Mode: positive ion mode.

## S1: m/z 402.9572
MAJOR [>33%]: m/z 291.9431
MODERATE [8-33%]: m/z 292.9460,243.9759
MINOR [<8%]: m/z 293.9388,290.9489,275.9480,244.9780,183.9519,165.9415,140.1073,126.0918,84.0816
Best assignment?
Likely inorganic or metal-containing ion. Elutes at 90 s.

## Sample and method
Organism: Homo sapiens
MS platform: Q Exactive
This injection: material: cultured cells; time: 4 h; treatment: Propionate
Dataset: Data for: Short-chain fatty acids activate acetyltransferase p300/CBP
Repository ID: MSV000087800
